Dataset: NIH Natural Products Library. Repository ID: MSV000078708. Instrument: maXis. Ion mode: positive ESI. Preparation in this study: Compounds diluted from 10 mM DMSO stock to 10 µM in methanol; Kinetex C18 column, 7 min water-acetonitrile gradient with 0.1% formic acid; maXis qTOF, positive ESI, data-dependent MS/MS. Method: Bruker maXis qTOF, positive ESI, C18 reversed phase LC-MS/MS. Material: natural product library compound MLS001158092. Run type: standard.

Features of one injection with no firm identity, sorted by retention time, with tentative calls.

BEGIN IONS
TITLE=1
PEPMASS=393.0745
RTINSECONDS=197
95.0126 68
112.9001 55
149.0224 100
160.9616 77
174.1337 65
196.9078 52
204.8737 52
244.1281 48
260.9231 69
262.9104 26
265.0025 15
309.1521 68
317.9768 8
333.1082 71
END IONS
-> Ion formula probably C20H14ClN4O3+.

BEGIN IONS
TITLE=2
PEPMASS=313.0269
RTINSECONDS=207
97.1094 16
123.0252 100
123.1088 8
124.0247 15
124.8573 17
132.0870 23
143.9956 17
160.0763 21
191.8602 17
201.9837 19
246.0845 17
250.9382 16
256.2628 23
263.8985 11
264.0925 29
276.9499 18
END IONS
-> Unknown.

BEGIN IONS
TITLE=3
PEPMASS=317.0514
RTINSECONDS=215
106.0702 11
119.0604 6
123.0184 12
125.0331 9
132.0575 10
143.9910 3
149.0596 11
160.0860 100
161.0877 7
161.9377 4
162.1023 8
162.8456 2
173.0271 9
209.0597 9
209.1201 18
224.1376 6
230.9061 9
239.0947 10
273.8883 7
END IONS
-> Candidate ion formulas, none certain: C14H13N4OS2+ (69% of fragment height).

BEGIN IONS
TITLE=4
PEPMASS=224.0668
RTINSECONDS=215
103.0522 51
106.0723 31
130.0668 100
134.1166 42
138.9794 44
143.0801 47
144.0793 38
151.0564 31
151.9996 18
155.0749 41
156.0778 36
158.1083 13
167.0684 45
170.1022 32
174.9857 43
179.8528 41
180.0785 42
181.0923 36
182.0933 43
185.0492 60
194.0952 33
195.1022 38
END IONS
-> Losses from the precursor: CO2 to 180.0785.

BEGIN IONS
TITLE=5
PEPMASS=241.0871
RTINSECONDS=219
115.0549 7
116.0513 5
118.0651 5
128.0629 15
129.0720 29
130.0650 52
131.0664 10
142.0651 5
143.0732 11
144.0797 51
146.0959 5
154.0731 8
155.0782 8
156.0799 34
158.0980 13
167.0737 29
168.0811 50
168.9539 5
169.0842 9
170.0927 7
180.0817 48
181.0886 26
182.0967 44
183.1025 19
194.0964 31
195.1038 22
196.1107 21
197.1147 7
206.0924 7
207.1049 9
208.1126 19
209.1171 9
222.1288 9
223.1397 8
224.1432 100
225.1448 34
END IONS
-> Ion formula probably C15H13O3+. Possibly formed in the source. Some main peaks are unassigned, so the spectrum may be mixed.

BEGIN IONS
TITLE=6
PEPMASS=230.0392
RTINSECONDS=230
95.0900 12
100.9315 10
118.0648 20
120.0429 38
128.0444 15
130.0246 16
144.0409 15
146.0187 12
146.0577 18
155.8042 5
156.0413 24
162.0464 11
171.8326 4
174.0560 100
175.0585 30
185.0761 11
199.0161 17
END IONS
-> Losses from the precursor: C2H2O3 to 156.0413, C3H2O3 to 144.0409.

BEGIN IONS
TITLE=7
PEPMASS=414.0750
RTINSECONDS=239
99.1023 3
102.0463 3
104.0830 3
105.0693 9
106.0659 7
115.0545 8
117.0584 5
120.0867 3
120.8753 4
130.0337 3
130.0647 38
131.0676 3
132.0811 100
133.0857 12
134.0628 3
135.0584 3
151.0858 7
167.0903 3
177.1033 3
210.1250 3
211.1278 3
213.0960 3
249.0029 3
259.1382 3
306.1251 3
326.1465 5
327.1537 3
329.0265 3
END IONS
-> Candidate ion formulas, none certain: C19H16N3O6S+ (86% of fragment height).

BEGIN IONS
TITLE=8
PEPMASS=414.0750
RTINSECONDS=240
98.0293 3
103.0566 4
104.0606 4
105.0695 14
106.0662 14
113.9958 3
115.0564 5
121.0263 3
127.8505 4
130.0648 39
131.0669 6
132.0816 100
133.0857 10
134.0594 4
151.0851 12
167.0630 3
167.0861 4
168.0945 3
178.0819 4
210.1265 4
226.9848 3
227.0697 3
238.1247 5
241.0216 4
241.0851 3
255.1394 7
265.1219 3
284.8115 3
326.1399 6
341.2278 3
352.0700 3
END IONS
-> By mass alone: 132.0816 C9H10N+. Candidate ion formulas, none certain: C19H16ClF3NO4+ (89% of fragment height).

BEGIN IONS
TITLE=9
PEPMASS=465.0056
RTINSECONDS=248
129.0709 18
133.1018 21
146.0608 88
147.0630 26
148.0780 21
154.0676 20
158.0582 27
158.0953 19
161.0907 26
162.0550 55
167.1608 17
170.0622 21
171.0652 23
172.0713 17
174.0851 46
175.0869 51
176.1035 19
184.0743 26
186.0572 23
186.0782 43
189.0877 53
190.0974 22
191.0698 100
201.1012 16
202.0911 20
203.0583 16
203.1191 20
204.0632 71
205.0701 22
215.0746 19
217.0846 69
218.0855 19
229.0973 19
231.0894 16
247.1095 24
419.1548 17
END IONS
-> By mass alone: 161.0907 C6H13N2O3+.

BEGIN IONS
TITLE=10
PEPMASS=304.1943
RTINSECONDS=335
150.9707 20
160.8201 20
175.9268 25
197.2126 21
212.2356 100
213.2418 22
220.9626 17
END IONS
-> Candidate ion formulas, none certain: C15H30NO3S+ (39% of fragment height).

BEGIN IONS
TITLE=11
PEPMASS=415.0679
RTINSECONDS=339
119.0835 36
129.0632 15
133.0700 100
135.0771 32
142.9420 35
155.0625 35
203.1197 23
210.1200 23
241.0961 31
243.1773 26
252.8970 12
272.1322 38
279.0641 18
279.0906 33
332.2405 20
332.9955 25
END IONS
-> Ion formula probably C23H21Cl2OS+. A better scan would help confirm this. Some main peaks are unassigned, so the spectrum may be mixed.

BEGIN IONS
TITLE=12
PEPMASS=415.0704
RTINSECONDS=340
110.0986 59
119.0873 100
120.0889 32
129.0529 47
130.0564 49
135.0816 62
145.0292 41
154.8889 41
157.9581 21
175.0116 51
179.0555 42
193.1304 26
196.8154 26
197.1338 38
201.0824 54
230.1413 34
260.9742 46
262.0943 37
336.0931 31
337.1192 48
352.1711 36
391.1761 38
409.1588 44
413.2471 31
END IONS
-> Ion formula probably C23H21Cl2OS+. A better scan would help confirm this. Some main peaks are unassigned, so the spectrum may be mixed.

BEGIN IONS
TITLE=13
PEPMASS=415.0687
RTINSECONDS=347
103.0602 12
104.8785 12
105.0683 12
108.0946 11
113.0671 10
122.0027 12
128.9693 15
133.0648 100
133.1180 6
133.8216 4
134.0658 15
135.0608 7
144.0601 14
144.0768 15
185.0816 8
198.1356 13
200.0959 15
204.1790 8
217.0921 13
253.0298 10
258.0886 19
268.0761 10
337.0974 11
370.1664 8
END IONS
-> Ion formula probably C23H21Cl2OS+. A better scan would help confirm this.

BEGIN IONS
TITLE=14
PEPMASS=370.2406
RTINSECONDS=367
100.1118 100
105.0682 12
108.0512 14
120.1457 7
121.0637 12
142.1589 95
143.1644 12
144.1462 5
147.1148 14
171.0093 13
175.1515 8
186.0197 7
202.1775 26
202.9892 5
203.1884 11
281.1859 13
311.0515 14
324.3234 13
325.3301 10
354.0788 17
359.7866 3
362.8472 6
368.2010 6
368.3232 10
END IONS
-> By mass alone: 142.1589 C9H20N+, 100.1118 C6H14N+.

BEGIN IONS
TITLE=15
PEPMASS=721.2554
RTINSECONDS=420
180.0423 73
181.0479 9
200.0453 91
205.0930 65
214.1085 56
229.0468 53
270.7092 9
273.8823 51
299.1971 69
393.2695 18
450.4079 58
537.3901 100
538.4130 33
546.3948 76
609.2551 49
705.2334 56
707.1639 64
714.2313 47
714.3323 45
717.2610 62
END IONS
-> No confident match or formula.

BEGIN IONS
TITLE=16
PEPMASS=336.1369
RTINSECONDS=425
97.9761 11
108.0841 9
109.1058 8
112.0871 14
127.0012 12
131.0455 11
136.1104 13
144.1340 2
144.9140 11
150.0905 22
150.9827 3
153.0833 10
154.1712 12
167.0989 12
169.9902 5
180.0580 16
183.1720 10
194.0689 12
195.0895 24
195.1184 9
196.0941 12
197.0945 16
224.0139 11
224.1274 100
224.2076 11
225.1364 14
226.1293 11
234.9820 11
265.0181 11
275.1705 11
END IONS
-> Candidate ion formulas, none certain: C16H22N3O3S+ (70% of fragment height).
